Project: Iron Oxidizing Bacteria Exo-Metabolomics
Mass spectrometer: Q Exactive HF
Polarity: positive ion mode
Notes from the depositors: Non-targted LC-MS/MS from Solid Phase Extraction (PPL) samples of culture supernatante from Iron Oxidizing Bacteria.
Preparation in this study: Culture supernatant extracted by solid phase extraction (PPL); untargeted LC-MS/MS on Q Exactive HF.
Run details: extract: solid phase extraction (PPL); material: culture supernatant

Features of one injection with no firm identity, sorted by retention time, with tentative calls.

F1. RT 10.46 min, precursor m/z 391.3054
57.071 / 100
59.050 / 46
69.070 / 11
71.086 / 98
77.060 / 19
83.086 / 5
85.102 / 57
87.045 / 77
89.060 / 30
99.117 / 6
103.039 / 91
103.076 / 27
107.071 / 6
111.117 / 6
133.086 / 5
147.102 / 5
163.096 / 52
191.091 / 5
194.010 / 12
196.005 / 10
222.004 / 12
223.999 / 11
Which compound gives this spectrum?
Ion C21H43O6+, likely [M+H]+ of C21H42O6; structure open. (p = 0.89).
Ranked candidates for C21H42O6 [M+H]+: 2-[2-[2-(2-tridecoxyethoxy)ethoxy]ethoxy]acetic acid, CCCCCCCCCCCCCOCCOCCOCCOCC(=O)O, p=0.18; tridecyl 2-[2-[2-(2-hydroxyethoxy)ethoxy]ethoxy]acetate, CCCCCCCCCCCCCOC(=O)COCCOCCOCCO, p=0.09; other, p=0.73
Peak assignments: 57.071 = C4H9+; 59.050 = C3H7O+; 69.070 = C5H9+; 71.086 = C5H11+; 77.060 = C3H9O2+; 83.086 = C6H11+; 85.102 = C6H13+; 87.045 = C4H7O2+; 99.117 = C7H15+; 103.039 = C4H7O3+; 103.076 = C5H11O2+; 107.071 = C4H11O3+; 111.117 = C8H15+; 147.102 = C7H15O3+; 163.096 = C7H15O4+; 191.091 = C8H15O5+

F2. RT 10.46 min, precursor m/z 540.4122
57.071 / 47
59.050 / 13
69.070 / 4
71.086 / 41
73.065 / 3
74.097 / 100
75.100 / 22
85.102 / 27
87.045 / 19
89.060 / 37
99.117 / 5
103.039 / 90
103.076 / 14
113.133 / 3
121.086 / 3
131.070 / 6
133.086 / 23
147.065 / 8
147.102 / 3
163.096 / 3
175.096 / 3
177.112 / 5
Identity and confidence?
Tentative composition C27H58NO9+. (p = 0.53).
Peak assignments: 57.071 = C4H9+; 59.050 = C3H7O+; 71.086 = C5H11+; 85.102 = C6H13+; 87.045 = C4H7O2+; 89.060 = C4H9O2+; 99.117 = C7H15+; 103.039 = C4H7O3+; 103.076 = C5H11O2+; 131.070 = C6H11O3+; 133.086 = C6H13O3+; 147.065 = C6H11O4+; 177.112 = C8H17O4+

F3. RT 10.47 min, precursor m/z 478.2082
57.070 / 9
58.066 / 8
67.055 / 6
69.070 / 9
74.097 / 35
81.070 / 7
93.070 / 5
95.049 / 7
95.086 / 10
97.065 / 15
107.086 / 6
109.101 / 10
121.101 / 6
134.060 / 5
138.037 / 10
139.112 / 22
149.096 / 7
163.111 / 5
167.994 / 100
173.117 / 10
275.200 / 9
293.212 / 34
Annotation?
By mass alone: 139.112 C9H15O+, 134.060 C8H8NO+, 121.101 C9H13+, 109.101 C8H13+, 107.086 C8H11+, 97.065 C6H9O+, 95.086 C7H11+, 95.049 C6H7O+, 81.070 C6H9+, 74.097 C4H12N+, 69.070 C5H9+, 67.055 C5H7+, 58.066 C3H8N+, 57.070 C4H9+. Candidate ion formulas, none certain: C24H32NO9+, score 0.27. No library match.
